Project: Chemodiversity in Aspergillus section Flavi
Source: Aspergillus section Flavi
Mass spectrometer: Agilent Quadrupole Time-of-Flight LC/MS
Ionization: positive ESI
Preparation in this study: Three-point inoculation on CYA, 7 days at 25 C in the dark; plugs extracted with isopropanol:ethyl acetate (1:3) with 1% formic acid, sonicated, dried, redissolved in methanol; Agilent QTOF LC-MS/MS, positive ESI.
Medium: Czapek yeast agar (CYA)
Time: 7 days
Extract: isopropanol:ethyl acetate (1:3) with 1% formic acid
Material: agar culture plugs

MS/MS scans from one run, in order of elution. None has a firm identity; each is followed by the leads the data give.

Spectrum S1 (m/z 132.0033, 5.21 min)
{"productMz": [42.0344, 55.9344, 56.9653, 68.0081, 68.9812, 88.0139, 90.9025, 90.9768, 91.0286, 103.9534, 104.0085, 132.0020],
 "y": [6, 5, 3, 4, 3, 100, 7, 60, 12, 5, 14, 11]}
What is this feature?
Reads as inorganic or metal-containing ion. This scan alone may not settle the call.

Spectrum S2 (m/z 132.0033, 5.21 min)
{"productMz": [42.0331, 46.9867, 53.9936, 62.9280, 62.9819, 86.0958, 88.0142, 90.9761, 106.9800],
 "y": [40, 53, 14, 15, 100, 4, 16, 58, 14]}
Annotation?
Reads as inorganic or metal-containing ion.

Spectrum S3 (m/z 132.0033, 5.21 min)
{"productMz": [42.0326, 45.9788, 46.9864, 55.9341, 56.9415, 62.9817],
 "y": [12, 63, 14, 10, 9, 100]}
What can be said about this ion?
Reads as inorganic or metal-containing ion.

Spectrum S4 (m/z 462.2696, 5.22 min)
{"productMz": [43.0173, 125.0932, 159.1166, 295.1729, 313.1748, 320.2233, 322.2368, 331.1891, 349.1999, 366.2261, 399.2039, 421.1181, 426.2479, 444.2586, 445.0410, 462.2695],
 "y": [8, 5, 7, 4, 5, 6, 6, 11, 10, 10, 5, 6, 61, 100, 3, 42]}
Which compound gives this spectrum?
Mass differences fit H2O to 444.2586, 2 H2O to 426.2479. Small ions: 159.1166 C12H15+, 43.0173 C2H3O+.

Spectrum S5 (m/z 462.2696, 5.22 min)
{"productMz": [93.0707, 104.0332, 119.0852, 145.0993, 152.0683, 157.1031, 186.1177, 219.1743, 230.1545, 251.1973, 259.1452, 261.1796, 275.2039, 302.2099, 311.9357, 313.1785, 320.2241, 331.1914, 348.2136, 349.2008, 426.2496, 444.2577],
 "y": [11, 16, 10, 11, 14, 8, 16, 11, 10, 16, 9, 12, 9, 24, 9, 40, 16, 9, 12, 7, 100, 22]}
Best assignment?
Mass differences fit H2O to 444.2577, 2 H2O to 426.2496. Tentative composition C22H40NO9+.

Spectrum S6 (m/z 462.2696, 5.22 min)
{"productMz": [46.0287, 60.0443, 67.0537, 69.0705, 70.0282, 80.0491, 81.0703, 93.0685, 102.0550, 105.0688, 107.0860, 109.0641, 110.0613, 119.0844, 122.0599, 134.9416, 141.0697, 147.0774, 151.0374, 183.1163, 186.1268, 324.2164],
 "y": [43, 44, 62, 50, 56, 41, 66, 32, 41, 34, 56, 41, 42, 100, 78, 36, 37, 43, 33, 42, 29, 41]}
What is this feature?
Small ions: 141.0697 C11H9+, 122.0599 C7H8NO+, 102.0550 C4H8NO2+, 81.0703 C6H9+, 80.0491 C5H6N+, 70.0282 C3H4NO+, 67.0537 C5H7+, 60.0443 C2H6NO+.

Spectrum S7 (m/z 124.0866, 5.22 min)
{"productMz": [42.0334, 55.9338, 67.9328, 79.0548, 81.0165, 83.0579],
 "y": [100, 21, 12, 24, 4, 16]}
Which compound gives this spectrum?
Ion C6H10N3+, likely [M+H]+ of C6H9N3; structure open. This scan alone may not settle the call.
Candidates for C6H9N3 [M+H]+, with the chance of each: 2,4,6-trimethyl-1,3,5-triazine, Cc1nc(C)nc(C)n1 (0.16) | 2-amino-4,6-dimethylpyrimidine, Cc1cc(C)nc(N)n1 (0.04) | Cyanomethine, Cc1cc(N)nc(C)n1 (0.04) | something else (0.76)

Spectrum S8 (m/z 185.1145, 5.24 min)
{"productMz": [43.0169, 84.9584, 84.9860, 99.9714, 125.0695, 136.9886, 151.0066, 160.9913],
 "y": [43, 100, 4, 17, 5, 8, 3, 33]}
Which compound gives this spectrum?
Reads as inorganic or metal-containing ion. This scan alone may not settle the call.

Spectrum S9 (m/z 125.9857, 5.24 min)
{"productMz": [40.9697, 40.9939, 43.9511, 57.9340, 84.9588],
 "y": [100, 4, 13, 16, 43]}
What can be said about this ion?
Reads as inorganic or metal-containing ion. This scan alone may not settle the call.

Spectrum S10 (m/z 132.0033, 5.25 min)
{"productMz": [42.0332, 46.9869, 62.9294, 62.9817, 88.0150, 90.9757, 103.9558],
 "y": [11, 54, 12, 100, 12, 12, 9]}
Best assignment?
Reads as inorganic or metal-containing ion.

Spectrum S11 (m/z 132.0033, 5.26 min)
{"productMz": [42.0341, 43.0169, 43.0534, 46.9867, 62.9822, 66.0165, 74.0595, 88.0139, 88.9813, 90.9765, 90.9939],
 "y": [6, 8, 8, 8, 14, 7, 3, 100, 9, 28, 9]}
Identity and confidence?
Probably not a sample metabolite as such: salt cluster ion, C3H4NO2Na2+. This scan alone may not settle the call.

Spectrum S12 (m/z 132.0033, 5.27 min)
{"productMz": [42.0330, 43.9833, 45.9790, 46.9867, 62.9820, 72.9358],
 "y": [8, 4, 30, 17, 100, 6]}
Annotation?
Reads as inorganic or metal-containing ion.

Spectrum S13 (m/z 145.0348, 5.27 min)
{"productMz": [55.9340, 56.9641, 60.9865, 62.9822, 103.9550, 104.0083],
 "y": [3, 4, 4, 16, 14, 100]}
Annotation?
Reads as inorganic or metal-containing ion. This scan alone may not settle the call.

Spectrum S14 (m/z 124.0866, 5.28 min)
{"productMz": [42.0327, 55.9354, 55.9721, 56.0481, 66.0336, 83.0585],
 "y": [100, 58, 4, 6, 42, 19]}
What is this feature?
Ion C6H10N3+, likely [M+H]+ of C6H9N3; structure open. This scan alone may not settle the call.
Candidates for C6H9N3 [M+H]+, with the chance of each: 2,4,6-trimethyl-1,3,5-triazine, Cc1nc(C)nc(C)n1 (0.16) | 2-amino-4,6-dimethylpyrimidine, Cc1cc(C)nc(N)n1 (0.04) | Cyanomethine, Cc1cc(N)nc(C)n1 (0.04) | something else (0.76)

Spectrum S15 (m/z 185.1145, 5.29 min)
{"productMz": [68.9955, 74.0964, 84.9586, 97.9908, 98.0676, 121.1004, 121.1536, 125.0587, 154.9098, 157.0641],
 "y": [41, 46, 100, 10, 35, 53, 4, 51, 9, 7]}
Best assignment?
Reads as inorganic or metal-containing ion. This scan alone may not settle the call.

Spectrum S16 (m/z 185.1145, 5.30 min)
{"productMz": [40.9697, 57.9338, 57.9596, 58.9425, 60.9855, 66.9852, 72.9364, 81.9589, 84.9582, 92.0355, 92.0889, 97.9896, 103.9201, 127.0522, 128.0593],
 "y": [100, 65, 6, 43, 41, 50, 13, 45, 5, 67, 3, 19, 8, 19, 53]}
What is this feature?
Reads as inorganic or metal-containing ion. This scan alone may not settle the call.

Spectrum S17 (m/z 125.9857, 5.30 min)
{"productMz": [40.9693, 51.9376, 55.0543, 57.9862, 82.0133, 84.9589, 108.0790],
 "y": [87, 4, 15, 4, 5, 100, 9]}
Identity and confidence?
Reads as inorganic or metal-containing ion. This scan alone may not settle the call.

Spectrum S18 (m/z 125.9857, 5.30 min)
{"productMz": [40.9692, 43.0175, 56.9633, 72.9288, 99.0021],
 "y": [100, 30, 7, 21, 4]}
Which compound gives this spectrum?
Reads as inorganic or metal-containing ion.

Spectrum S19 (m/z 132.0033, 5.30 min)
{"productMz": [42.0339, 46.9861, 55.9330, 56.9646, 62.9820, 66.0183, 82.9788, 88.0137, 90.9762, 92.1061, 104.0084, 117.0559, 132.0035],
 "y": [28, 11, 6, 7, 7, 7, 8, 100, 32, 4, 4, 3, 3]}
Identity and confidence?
Reads as inorganic or metal-containing ion. This scan alone may not settle the call.

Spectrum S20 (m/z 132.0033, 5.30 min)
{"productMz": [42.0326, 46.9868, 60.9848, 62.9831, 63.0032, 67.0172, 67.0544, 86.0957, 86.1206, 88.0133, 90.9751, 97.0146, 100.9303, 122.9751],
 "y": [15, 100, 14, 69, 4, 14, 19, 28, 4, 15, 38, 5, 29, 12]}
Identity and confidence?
Reads as inorganic or metal-containing ion.

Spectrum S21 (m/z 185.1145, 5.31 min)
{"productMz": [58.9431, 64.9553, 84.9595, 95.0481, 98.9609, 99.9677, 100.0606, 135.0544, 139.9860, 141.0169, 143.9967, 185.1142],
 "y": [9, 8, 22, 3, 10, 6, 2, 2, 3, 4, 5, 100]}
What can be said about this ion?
Reads as inorganic or metal-containing ion.

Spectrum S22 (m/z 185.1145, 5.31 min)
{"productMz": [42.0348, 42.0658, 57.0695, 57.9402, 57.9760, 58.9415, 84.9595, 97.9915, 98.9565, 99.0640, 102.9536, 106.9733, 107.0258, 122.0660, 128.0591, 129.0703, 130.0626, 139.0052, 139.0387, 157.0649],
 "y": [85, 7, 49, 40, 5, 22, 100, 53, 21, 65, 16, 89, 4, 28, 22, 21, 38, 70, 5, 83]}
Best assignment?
Reads as inorganic or metal-containing ion. This scan alone may not settle the call.
